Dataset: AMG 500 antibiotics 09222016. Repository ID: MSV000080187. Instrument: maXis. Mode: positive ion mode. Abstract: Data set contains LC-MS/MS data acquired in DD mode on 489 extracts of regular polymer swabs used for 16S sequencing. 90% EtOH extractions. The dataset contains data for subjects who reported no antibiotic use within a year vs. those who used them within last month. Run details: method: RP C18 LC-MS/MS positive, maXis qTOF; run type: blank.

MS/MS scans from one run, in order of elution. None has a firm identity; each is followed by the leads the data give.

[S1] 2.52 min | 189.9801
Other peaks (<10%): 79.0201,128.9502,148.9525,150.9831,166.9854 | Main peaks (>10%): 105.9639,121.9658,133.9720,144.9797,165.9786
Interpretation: Reads as inorganic or metal-containing ion. This scan alone may not settle the call.

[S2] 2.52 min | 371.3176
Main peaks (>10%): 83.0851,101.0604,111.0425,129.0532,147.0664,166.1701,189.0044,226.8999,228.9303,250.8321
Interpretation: Ion formula C22H43O4+; adduct and structure open. This scan alone may not settle the call. Some main peaks are unassigned, so the spectrum may be mixed.

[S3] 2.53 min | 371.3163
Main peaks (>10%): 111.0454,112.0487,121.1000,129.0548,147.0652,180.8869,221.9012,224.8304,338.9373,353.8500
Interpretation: Ion formula C22H43O4+; adduct and structure open. Some main peaks are unassigned, so the spectrum may be mixed.

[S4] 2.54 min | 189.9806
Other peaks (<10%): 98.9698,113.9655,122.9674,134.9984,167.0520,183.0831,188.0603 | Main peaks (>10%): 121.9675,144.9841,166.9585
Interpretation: Reads as inorganic or metal-containing ion.

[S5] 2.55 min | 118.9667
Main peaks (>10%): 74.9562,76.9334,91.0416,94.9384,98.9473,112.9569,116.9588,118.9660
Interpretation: Reads as inorganic or metal-containing ion. This scan alone may not settle the call.

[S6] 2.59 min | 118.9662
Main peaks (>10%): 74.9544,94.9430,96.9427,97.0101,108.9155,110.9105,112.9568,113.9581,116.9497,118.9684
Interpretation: Reads as inorganic or metal-containing ion. This scan alone may not settle the call.

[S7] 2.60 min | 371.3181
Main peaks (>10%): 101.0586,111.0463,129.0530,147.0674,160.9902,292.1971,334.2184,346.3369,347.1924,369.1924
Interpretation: Best ion formula, uncertain: C22H43O4+. This scan alone may not settle the call. Some main peaks are unassigned, so the spectrum may be mixed.

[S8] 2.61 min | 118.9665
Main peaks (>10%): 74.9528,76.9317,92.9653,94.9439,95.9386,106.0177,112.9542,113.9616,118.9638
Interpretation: Reads as inorganic or metal-containing ion.

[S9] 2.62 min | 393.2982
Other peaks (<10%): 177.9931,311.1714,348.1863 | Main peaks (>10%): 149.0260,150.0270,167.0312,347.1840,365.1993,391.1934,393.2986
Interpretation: Best ion formula, uncertain: C22H42NaO4+. Another ion of the same compound would help confirm this. Some main peaks are unassigned, so the spectrum may be mixed.

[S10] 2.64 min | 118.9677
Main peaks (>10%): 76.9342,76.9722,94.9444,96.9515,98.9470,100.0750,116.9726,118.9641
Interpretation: Reads as inorganic or metal-containing ion.

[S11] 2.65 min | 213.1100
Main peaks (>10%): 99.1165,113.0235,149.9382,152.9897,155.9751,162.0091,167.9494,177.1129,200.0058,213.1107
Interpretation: Unassigned.

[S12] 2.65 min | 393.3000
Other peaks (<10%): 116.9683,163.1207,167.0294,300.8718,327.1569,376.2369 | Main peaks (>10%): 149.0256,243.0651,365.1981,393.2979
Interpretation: Best ion formula, uncertain: C22H42NaO4+. Another ion of the same compound would help confirm this.

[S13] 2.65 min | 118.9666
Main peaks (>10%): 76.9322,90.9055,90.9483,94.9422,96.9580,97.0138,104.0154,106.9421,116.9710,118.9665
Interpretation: Reads as inorganic or metal-containing ion.

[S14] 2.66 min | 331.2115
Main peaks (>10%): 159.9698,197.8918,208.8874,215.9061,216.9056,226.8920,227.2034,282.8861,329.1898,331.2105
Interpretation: Unknown.

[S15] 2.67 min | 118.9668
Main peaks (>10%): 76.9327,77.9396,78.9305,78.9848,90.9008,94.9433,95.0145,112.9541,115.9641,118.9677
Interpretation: Reads as inorganic or metal-containing ion.

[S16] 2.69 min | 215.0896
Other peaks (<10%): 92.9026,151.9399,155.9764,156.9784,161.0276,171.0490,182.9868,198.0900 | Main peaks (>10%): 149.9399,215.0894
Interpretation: Best ion formula, uncertain: C8H16NaO5+. Another ion of the same compound would help confirm this.

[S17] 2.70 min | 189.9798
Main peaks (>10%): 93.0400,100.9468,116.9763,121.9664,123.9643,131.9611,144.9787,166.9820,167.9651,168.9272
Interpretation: Reads as inorganic or metal-containing ion. This scan alone may not settle the call.

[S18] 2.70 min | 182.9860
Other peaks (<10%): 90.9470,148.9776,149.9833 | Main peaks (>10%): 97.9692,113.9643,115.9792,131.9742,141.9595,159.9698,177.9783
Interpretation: Reads as inorganic or metal-containing ion.

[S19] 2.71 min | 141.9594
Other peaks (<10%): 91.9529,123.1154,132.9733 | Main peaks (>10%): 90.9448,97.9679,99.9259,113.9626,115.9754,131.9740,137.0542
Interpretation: Reads as inorganic or metal-containing ion.

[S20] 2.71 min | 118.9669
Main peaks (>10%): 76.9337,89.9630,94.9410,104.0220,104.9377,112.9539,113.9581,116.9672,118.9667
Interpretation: Reads as inorganic or metal-containing ion. This scan alone may not settle the call.

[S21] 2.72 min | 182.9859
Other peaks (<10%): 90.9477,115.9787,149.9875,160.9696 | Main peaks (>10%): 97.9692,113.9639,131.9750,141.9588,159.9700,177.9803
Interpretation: Reads as inorganic or metal-containing ion.

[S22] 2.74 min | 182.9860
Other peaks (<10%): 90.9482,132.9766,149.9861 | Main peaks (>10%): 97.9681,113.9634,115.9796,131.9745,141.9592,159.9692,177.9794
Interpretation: Reads as inorganic or metal-containing ion.

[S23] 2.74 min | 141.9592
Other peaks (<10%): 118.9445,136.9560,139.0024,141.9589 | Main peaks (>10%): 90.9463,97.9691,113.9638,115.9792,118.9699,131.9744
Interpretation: Reads as inorganic or metal-containing ion.

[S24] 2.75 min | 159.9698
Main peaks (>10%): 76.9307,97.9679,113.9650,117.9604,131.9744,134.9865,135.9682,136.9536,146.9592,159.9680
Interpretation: Losses from the precursor: CO to 131.9744, CH2O2 to 113.9650.

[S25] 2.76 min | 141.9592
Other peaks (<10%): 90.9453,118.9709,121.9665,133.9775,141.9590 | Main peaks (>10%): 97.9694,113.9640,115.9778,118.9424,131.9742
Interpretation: Reads as inorganic or metal-containing ion.

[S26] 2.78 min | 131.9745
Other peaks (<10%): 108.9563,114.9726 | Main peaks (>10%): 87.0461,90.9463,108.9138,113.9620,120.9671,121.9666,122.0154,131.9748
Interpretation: Probably not a sample metabolite as such: iron adduct ion, FeC2H6NO2+.

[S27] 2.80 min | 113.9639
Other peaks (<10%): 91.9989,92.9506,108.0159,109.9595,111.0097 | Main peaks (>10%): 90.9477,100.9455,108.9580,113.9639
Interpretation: Reads as inorganic or metal-containing ion.

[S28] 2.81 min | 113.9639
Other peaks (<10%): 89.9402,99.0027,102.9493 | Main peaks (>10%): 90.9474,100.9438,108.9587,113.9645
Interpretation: Reads as inorganic or metal-containing ion.

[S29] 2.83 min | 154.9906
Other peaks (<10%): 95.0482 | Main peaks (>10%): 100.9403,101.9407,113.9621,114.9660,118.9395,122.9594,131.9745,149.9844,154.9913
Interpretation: Reads as inorganic or metal-containing ion.

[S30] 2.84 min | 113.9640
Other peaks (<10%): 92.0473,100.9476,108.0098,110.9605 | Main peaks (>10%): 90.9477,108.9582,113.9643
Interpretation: Reads as inorganic or metal-containing ion.

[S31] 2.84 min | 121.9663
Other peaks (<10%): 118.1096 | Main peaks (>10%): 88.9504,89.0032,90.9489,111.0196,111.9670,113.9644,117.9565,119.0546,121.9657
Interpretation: Reads as inorganic or metal-containing ion. This scan alone may not settle the call.

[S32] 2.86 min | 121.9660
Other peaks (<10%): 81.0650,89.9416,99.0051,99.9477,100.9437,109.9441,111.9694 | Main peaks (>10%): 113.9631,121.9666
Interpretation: Reads as inorganic or metal-containing ion.

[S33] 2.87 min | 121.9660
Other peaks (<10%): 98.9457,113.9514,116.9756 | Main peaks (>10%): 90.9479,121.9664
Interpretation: Reads as inorganic or metal-containing ion. This scan alone may not settle the call.

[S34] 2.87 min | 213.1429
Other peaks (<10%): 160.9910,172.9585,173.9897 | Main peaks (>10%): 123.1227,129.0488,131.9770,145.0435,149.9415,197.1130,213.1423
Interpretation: Not annotated.
